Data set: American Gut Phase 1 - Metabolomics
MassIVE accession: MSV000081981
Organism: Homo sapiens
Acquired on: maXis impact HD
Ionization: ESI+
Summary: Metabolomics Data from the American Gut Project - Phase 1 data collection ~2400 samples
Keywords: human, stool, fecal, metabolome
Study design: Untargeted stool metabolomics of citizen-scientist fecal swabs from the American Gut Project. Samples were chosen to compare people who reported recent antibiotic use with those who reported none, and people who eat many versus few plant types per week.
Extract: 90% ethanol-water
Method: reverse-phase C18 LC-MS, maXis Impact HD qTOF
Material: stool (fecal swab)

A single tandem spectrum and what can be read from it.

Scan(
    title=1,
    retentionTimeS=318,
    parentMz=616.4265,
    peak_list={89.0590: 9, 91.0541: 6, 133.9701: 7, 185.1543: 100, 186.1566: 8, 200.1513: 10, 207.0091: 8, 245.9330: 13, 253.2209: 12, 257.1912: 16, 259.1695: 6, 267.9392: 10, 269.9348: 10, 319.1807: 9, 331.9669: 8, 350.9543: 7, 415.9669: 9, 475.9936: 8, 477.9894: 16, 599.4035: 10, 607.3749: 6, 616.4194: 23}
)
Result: Ion formula probably C29H62NO12+. (p = 0.57).
Structure candidates for C29H58O12 [M+NH4]+, most likely first: CCCCCCCCC(=O)OCCOCCOCCOCCOCCOCCOCCOCCOCCOCCO (0.13); something else (0.87)
Fragment ions: 616.4194: precursor; 259.1695: C17H23O2+; 185.1543: C11H21O2+; 91.0541: C7H7+; 89.0590: C4H9O2+
